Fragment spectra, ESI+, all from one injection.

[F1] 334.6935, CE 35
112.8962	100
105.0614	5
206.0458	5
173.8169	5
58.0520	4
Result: Reads as inorganic or metal-containing ion. tR 22.4 min.

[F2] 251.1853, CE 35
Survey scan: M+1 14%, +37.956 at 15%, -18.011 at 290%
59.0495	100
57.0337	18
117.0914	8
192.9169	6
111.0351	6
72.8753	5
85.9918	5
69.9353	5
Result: Tentatively Tetrapropylene glycol, CC(O)COC(C)COC(C)COC(C)CO or a related isomer (C12H26O5, [M+H]+). Likely class: Organooxygen compounds. tR 22.3 min.
Annotated peaks: 57.0337 C3H5O+; 59.0495 C3H7O+; 117.0914 C6H13O2+
Ranked candidates for C12H26O5 [M+H]+: Tetrapropylene glycol, CC(O)COC(C)COC(C)COC(C)CO, p=32%; CC(O)COCC(C)OC(C)COCC(C)O, p=7%; 1-[2-[2-(2-hydroxypropoxy)propoxy]propoxy]propan-2-ol, CC(O)COCC(C)OCC(C)OCC(C)O, p=6%; 3-[3-[3-(3-hydroxypropoxy)propoxy]propoxy]propan-1-ol, OCCCOCCCOCCCOCCCO, p=4%; not listed, p=51%

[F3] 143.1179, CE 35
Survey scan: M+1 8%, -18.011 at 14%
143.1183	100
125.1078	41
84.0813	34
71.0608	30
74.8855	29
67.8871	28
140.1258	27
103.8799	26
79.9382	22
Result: Composition C7H15N2O+; not identified further. tR 22.3 min.

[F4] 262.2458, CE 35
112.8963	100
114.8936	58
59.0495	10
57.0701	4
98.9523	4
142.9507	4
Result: Composition C15H33O3+; not identified further. What was isolated is the M+1 isotope of that ion. The spectrum may be mixed. tR 22.4 min.

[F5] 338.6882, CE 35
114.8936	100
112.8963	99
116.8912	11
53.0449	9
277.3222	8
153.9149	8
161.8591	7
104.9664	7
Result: Reads as inorganic or metal-containing ion. This scan alone may not settle the call. tR 22.3 min.

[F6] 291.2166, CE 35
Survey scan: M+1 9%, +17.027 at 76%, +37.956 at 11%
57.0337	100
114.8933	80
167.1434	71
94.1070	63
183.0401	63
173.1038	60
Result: Ion formula probably C15H31O5+. Some main peaks are unassigned, so the spectrum may be mixed. tR 22.3 min.

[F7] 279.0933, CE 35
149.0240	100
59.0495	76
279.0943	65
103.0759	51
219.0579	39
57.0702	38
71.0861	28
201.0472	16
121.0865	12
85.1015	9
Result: Ion formula probably C18H16OP+. The spectrum may be mixed. tR 22.3 min.

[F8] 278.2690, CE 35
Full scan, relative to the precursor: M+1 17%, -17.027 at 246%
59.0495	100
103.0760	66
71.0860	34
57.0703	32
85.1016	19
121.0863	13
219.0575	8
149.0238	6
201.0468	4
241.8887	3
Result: Tentatively 1-[2-(2-methoxyethoxy)ethoxy]decane, CCCCCCCCCCOCCOCCOC or a related isomer (C15H32O3, [M+NH4]+). Likely class: Organooxygen compounds. tR 22.3 min.
Annotated peaks: 57.0703 C4H9+; 59.0495 C3H7O+; 71.0860 C5H11+; 85.1016 C6H13+; 103.0760 C5H11O2+; 121.0863 C5H13O3+
Ranked candidates for C15H32O3 [M+NH4]+: 1-[2-(2-methoxyethoxy)ethoxy]decane, CCCCCCCCCCOCCOCCOC, p=52%; 2-(1-decoxypropan-2-yloxy)ethanol, CCCCCCCCCCOCC(C)OCCO, p=4%; not listed, p=44%

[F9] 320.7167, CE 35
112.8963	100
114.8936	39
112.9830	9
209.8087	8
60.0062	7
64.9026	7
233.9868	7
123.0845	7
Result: Reads as inorganic or metal-containing ion. tR 22.3 min.

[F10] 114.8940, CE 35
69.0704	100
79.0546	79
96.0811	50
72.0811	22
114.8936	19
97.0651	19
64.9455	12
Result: Unassigned. tR 22.3 min.

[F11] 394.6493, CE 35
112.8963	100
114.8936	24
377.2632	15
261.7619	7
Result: Reads as inorganic or metal-containing ion. This scan alone may not settle the call. tR 22.3 min.

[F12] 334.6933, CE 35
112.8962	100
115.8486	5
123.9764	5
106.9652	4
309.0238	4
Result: Reads as inorganic or metal-containing ion. tR 22.3 min.

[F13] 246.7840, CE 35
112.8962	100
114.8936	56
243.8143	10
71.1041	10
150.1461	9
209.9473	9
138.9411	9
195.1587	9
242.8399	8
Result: Reads as inorganic or metal-containing ion. tR 22.3 min.

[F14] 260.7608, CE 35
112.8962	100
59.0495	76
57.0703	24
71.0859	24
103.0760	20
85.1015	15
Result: Unassigned. The spectrum may be mixed. tR 22.3 min.

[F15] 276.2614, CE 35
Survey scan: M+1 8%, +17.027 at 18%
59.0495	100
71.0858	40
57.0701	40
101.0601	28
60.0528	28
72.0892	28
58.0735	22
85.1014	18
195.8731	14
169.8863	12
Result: Ion C16H35O3+, likely [M+H]+ of C16H34O3; structure open. What was isolated is the M+1 isotope of that ion. tR 22.3 min.

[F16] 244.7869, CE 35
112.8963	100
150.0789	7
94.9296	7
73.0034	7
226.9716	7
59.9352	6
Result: Reads as inorganic or metal-containing ion. tR 22.3 min.

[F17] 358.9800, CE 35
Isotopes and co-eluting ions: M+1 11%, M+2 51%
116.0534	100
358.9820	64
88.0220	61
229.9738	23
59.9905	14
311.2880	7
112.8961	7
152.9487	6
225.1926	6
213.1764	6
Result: Probably not a sample metabolite as such: aluminium adduct ion, AlC15H8O7S+. tR 22.3 min.

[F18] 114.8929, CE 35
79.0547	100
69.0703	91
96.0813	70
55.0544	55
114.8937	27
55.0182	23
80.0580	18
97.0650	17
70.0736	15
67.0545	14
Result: No confident match or formula. tR 22.3 min.

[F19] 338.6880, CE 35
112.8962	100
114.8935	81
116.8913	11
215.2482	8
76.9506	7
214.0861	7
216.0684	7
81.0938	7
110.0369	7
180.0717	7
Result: Reads as inorganic or metal-containing ion. This scan alone may not settle the call. tR 22.3 min.

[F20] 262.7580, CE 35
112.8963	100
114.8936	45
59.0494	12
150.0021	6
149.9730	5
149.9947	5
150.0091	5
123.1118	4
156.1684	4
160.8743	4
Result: Reads as inorganic or metal-containing ion. This scan alone may not settle the call. tR 22.3 min.

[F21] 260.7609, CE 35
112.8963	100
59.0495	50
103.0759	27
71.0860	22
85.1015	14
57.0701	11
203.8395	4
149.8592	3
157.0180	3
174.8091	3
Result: No annotation. The spectrum may be mixed. tR 22.3 min.

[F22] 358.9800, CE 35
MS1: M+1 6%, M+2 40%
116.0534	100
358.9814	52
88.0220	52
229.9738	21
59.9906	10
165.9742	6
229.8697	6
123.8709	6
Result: Probably not a sample metabolite as such: aluminium adduct ion, AlC15H8O7S+. tR 22.3 min.

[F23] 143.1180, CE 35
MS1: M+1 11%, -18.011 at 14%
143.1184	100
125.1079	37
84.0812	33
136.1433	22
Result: Ion C7H15N2O+, likely [M+H]+ of C7H14N2O; structure open. tR 22.4 min.
Annotated peaks: 84.0812 C5H10N+ (C2H5NO lost); 125.1079 C7H13N2+ (H2O lost); 143.1184 precursor

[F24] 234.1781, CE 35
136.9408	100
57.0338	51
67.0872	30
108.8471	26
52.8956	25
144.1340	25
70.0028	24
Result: Ion formula probably C12H25O4+. What was isolated is the M+1 isotope of that ion. The spectrum may be mixed. tR 22.3 min.

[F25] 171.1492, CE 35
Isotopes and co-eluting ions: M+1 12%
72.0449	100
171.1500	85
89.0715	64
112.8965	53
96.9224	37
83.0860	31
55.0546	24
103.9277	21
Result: [M+H]+ of C9H18N2O; best candidate, uncertain: 3-Cyclohexyl-1,1-dimethylurea, CN(C)C(=O)NC1CCCCC1. tR 22.4 min.
Annotated peaks: 55.0546 C4H7+; 72.0449 C3H6NO+ (C6H13N lost); 83.0860 C6H11+ (C3H8N2O lost); 89.0715 C3H9N2O+ (C6H10 lost); 171.1500 precursor
Ranked candidates for C9H18N2O [M+H]+: 3-Cyclohexyl-1,1-dimethylurea, CN(C)C(=O)NC1CCCCC1, p=59%; N,N,4,4,6-pentamethyl-5,6-dihydro-1,3-oxazin-2-amine, CC1CC(C)(C)N=C(N(C)C)O1, p=5%; not listed, p=36%

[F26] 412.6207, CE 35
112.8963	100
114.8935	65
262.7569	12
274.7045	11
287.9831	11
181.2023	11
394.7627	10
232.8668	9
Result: Reads as inorganic or metal-containing ion. This scan alone may not settle the call. tR 22.3 min.

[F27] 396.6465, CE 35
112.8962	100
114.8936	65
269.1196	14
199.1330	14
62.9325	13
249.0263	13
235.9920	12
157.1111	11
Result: Reads as inorganic or metal-containing ion. This scan alone may not settle the call. tR 22.3 min.

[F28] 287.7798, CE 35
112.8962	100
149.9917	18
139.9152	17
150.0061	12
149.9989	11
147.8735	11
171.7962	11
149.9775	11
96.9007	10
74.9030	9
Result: Reads as inorganic or metal-containing ion. This scan alone may not settle the call. tR 22.3 min.

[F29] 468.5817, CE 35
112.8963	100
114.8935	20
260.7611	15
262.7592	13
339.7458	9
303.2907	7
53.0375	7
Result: Reads as inorganic or metal-containing ion. tR 22.3 min.

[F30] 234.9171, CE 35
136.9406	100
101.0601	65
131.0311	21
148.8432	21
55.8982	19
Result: Precursor loses H3PO4 to 136.9406. The spectrum may be mixed. tR 22.3 min.

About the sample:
Sample origin: Vibrio cholerae
Mass spectrometer: Thermo Fusion Orbitrap
Material: bacterial cells
Method: hilic pos
Strain: N16961 background
Sample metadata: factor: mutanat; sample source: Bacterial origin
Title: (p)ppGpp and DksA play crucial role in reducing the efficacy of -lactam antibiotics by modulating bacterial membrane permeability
